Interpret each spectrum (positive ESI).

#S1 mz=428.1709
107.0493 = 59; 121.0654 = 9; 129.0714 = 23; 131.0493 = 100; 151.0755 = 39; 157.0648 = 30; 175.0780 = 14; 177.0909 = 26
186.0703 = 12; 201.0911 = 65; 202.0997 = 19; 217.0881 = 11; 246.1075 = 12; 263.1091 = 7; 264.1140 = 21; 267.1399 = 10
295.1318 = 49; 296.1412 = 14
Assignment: Low-mass fragments fit 121.0654 C8H9O+. Elutes at 4.2 min.

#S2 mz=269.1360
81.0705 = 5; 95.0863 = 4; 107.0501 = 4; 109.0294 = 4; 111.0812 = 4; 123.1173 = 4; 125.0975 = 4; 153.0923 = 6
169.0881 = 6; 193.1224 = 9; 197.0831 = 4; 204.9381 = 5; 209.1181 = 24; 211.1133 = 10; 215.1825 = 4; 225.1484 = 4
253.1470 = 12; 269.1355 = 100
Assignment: Likely formula C12H22O5 ([M+Na]+, ion C12H22NaO5+). This scan alone may not settle the call. Estimated probability 0.92. Elutes at 3.8 min.
Peak assignments: 81.0705 C6H9+ | 95.0863 C7H11+ | 107.0501 C7H7O+ | 109.0294 C6H5O2+ | 111.0812 C7H11O+ | 123.1173 C9H15+ | 193.1224 C12H17O2+ (loss of H5NaO3) | 209.1181 C12H17O3+ (loss of H5NaO2) | 269.1355 C12H22NaO5+ precursor

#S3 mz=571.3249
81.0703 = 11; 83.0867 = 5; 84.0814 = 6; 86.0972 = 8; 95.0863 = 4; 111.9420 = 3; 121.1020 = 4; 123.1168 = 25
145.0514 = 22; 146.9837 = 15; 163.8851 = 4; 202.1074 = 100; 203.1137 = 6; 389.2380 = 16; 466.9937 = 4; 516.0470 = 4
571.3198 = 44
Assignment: Low-mass fragments fit 123.1168 C9H15+, 86.0972 C5H12N+, 84.0814 C5H10N+, 81.0703 C6H9+. Elutes at 4.0 min.

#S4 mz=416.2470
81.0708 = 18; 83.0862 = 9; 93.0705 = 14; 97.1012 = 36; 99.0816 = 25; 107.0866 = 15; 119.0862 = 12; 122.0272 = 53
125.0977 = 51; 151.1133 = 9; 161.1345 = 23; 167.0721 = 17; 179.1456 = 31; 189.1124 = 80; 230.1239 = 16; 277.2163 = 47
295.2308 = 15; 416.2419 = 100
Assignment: Low-mass fragments fit 119.0862 C9H11+, 107.0866 C8H11+, 99.0816 C6H11O+, 97.1012 C7H13+, 93.0705 C7H9+, 83.0862 C6H11+, 81.0708 C6H9+. Elutes at 3.9 min.

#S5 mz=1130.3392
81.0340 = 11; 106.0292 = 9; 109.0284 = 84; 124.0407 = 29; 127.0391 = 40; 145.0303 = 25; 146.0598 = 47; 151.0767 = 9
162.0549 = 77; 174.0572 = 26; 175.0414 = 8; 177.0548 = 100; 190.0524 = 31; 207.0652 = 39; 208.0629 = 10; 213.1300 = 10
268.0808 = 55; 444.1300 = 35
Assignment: Low-mass fragments fit 81.0340 C5H5O+. Elutes at 3.8 min.

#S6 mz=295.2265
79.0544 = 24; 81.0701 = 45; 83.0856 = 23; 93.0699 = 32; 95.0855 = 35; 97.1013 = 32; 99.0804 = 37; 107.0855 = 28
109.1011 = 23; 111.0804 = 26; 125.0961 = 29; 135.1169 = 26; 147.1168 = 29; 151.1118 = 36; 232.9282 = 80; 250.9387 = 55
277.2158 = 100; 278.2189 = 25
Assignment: Tentative composition C18H31O3+. Estimated probability 0.56. Elutes at 3.7 min.
Peak assignments: 79.0544 C6H7+ | 81.0701 C6H9+ | 83.0856 C6H11+ | 93.0699 C7H9+ | 95.0855 C7H11+ | 97.1013 C7H13+ | 99.0804 C6H11O+ | 107.0855 C8H11+ | 109.1011 C8H13+ | 111.0804 C7H11O+ | 125.0961 C8H13O+ | 135.1169 C10H15+ | 147.1168 C11H15+ | 151.1118 C10H15O+ | 277.2158 C18H29O2+ (loss of H2O)

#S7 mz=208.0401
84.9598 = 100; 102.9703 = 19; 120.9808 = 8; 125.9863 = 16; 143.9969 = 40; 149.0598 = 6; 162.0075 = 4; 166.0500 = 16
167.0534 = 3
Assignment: Reads as calcium adduct ion (CaC7H10N3O2+). This scan alone may not settle the call. Estimated probability 0.57. Elutes at 4.3 min.

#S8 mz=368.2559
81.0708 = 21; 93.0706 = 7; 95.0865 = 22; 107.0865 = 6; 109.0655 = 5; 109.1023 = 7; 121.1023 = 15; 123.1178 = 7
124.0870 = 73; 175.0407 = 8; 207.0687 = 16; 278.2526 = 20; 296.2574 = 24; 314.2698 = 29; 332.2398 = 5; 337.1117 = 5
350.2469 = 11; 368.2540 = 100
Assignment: Precursor loses H2O to 350.2469. Low-mass fragments fit 123.1178 C9H15+, 121.1023 C9H13+, 109.1023 C8H13+, 109.0655 C7H9O+, 107.0865 C8H11+, 95.0865 C7H11+, 93.0706 C7H9+, 81.0708 C6H9+. Elutes at 4.2 min.

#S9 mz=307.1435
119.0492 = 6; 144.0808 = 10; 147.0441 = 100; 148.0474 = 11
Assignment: [M+H]+ of C19H18N2O2; best candidate, uncertain: O=C(C=Cc1ccc(O)cc1)NCCc1c[nH]c2ccccc12. Class: Indoles and derivatives. Estimated probability 0.57. Elutes at 3.8 min.
Ranked candidates for C19H18N2O2 [M+H]+: O=C(C=Cc1ccc(O)cc1)NCCc1c[nH]c2ccccc12, p=57% | O=C(C=Cc1ccc(O)cc1)NCCc1cc2ccccc2[nH]1, p=3% | none of these, p=40%
Peak assignments: 119.0492 C8H7O+ | 144.0808 C10H10N+ | 147.0441 C9H7O2+

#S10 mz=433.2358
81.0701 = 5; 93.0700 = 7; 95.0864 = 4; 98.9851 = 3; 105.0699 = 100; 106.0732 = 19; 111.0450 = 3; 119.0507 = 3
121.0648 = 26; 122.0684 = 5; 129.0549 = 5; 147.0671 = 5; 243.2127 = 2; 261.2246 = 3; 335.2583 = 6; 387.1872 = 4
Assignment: Likely formula C21H37O7P ([M+H]+, ion C21H38O7P+). Class: Glycerophospholipids. This scan alone may not settle the call. Estimated probability 0.83. Elutes at 4.4 min.
Peak assignments: 81.0701 C6H9+ | 93.0700 C7H9+ | 95.0864 C7H11+ | 105.0699 C8H9+ | 121.0648 C8H9O+ | 129.0549 C6H9O3+ | 335.2583 C21H35O3+ (loss of H3PO4)

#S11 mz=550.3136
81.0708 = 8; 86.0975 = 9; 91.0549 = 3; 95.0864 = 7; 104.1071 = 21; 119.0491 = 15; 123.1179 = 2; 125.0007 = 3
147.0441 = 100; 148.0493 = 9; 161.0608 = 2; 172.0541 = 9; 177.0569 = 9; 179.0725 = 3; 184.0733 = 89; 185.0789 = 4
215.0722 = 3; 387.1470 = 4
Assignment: Tentative composition C26H49NO9P+. Class: Glycerophospholipids. This scan alone may not settle the call. Estimated probability 0.84. Elutes at 4.1 min.
Peak assignments: 81.0708 C6H9+ | 86.0975 C5H12N+ | 95.0864 C7H11+ | 104.1071 C5H14NO+ | 119.0491 C8H7O+ | 147.0441 C9H7O2+ | 184.0733 C5H15NO4P+

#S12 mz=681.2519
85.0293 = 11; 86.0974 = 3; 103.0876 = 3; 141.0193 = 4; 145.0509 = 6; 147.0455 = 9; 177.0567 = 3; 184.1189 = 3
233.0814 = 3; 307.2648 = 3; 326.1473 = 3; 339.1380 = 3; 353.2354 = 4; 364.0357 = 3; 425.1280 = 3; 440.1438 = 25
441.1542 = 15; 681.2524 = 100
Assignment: Low-mass fragments fit 141.0193 C6H5O4+, 103.0876 C4H11N2O+, 86.0974 C5H12N+, 85.0293 C4H5O2+. Elutes at 3.8 min.

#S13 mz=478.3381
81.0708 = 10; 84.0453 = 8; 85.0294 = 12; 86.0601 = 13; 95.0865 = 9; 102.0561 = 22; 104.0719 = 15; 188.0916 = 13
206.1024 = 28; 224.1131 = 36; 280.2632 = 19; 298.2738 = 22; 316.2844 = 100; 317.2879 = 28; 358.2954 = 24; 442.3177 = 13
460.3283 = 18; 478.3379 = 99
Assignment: Likely formula C24H47NO8 ([M+H]+, ion C24H48NO8+). This scan alone may not settle the call. Estimated probability 0.84. Elutes at 4.4 min.
Peak assignments: 81.0708 C6H9+ | 84.0453 C4H6NO+ | 85.0294 C4H5O2+ | 86.0601 C4H8NO+ | 95.0865 C7H11+ | 188.0916 C8H14NO4+ | 206.1024 C8H16NO5+ | 224.1131 C8H18NO6+ | 280.2632 C18H34NO+ | 298.2738 C18H36NO2+ | 316.2844 C18H38NO3+ | 358.2954 C20H40NO4+ | 442.3177 C24H44NO6+ (loss of 2 H2O) | 460.3283 C24H46NO7+ (loss of H2O) | 478.3379 C24H48NO8+ precursor

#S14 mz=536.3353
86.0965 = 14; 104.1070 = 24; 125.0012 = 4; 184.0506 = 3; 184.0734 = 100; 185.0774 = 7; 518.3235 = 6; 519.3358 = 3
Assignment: Tentatively the lipid LPC 18:2;O (C26H50NO8P, [M+H]+). Estimated probability 0.94. Elutes at 4.3 min.
Peak assignments: 86.0965 C5H12N+ | 104.1070 C5H14NO+ | 184.0734 C5H15NO4P+ | 518.3235 C26H49NO7P+ (loss of H2O)

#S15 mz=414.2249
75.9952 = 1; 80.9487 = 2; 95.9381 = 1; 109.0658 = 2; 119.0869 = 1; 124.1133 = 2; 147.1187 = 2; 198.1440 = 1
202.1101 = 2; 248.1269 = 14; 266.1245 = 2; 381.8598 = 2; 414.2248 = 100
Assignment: Tentative composition C22H33NNaO5+. This scan alone may not settle the call. Estimated probability 0.72. Elutes at 4.0 min.
Ranked candidates for C22H33NO5 [M+Na]+: O=C(CC1CCC2(CC1)OOC1(O2)C2CC3CC(C2)CC1C3)N1CCOCC1, p=8% | O=C(CC1CCCC2(C1)OOC1(O2)C2CC3CC(C2)CC1C3)N1CCOCC1, p=3% | none of these, p=89%
Peak assignments: 109.0658 C7H9O+ | 414.2248 C22H33NNaO5+ precursor

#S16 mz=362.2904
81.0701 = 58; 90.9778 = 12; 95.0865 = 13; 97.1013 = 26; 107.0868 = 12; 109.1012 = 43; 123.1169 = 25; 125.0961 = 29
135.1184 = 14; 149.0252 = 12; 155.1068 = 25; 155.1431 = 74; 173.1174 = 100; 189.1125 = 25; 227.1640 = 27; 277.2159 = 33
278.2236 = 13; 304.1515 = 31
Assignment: Tentatively the lipid FA 19:1;O3 (C19H36O5, [M+NH4]+). Estimated probability 0.68. Elutes at 4.4 min.
Peak assignments: 81.0701 C6H9+ | 95.0865 C7H11+ | 97.1013 C7H13+ | 109.1012 C8H13+ | 123.1169 C9H15+ | 125.0961 C8H13O+ | 155.1068 C9H15O2+ | 155.1431 C10H19O+ | 173.1174 C9H17O3+ | 189.1125 C9H17O4+ | 277.2159 C18H29O2+ (loss of CH11NO3) | 278.2236 C18H30O2+•

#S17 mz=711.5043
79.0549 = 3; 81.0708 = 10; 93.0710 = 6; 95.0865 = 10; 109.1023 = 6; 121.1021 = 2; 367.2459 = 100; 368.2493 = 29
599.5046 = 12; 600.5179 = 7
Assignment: Tentatively the lipid FA 19:1;O3 (C19H36O5, [2M+Na]+). Another ion of the same compound would help confirm this. Estimated probability 0.62. Elutes at 4.3 min.
Peak assignments: 81.0708 C6H9+ | 95.0865 C7H11+ | 599.5046 C37H68NaO4+

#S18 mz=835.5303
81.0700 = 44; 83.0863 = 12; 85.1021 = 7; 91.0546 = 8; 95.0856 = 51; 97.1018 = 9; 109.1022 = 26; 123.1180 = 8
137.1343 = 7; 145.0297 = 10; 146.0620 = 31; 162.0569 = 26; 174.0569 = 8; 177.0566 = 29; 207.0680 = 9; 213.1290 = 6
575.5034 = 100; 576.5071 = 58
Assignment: Likely formula C43H79O13P ([M+H]+, ion C43H80O13P+). Estimated probability 0.85. Elutes at 3.8 min.
Peak assignments: 81.0700 C6H9+ | 83.0863 C6H11+ | 85.1021 C6H13+ | 91.0546 C7H7+ | 95.0856 C7H11+ | 97.1018 C7H13+ | 109.1022 C8H13+ | 123.1180 C9H15+ | 575.5034 C37H67O4+

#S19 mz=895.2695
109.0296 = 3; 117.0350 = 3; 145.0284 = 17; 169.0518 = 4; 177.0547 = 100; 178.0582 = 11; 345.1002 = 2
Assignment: Tentative composition C44H47O20+. Estimated probability 0.53. Elutes at 4.1 min.
Peak assignments: 145.0284 C9H5O2+ | 177.0547 C10H9O3+

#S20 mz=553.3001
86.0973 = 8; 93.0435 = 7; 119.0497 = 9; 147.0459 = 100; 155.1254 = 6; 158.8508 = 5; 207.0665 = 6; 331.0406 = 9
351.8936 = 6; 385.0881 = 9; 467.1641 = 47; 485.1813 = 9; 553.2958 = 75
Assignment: Tentative composition C27H46NaO10+. This scan alone may not settle the call. Some main peaks are unassigned, so the spectrum may be mixed. Elutes at 4.3 min.

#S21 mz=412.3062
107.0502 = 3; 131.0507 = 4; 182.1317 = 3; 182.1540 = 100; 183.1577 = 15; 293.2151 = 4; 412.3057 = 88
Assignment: Tentative formulas, best first: C23H42NO5+ 0.52. Elutes at 4.1 min.

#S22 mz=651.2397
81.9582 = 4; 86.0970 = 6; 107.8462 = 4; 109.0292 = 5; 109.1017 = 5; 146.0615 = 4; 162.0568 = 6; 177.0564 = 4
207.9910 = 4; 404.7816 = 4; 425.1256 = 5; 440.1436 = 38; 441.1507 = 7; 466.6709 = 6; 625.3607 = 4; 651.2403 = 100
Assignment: Low-mass fragments fit 109.1017 C8H13+, 109.0292 C6H5O2+, 86.0970 C5H12N+. Elutes at 3.9 min.

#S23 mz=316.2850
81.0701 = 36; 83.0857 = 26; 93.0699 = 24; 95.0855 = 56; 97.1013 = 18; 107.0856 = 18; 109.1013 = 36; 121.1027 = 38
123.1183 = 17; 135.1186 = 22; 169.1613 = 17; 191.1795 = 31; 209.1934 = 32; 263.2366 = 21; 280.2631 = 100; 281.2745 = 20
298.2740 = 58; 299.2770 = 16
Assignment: Likely formula C18H37NO3 ([M+H]+, ion C18H38NO3+). Estimated probability 0.89. Elutes at 4.2 min.
Peak assignments: 81.0701 C6H9+ | 83.0857 C6H11+ | 93.0699 C7H9+ | 95.0855 C7H11+ | 97.1013 C7H13+ | 107.0856 C8H11+ | 109.1013 C8H13+ | 263.2366 C18H31O+ (loss of 2 H2O + NH3) | 280.2631 C18H34NO+ (loss of 2 H2O) | 298.2740 C18H36NO2+ (loss of H2O)

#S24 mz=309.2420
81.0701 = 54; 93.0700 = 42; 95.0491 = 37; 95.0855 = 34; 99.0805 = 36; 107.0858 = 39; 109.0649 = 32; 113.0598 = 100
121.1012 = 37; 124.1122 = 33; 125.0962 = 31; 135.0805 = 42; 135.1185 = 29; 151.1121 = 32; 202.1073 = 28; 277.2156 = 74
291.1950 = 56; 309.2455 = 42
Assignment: Composition C19H33O3+; not identified further. This scan alone may not settle the call. Estimated probability 0.98. Elutes at 4.4 min.
Peak assignments: 81.0701 C6H9+ | 93.0700 C7H9+ | 95.0491 C6H7O+ | 95.0855 C7H11+ | 99.0805 C6H11O+ | 107.0858 C8H11+ | 109.0649 C7H9O+ | 113.0598 C6H9O2+ | 121.1012 C9H13+ | 125.0962 C8H13O+ | 135.0805 C9H11O+ | 151.1121 C10H15O+ | 277.2156 C18H29O2+ (loss of CH4O) | 309.2455 C19H33O3+ precursor

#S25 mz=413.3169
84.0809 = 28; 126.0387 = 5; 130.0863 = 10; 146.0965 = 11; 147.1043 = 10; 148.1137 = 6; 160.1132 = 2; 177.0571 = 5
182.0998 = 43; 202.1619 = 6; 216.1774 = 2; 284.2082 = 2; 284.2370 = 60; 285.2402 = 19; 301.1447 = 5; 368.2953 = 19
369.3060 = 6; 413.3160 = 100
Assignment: Precursor loses CH3NO to 368.2953. Low-mass fragments fit 146.0965 C10H12N+, 84.0809 C5H10N+. Commonly read as 84.0809 (lysine or pipecolate immonium), though other structures fit. Elutes at 3.8 min.

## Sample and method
Species: Zea mays
Acquired on: Q-Exactive
Preparation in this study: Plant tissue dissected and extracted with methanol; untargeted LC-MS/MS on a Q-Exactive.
Sample metadata: material: corn plant tissue; treatment: untreated control; extract: methanol
Dataset: Corn-Bacillus Interaction V
MassIVE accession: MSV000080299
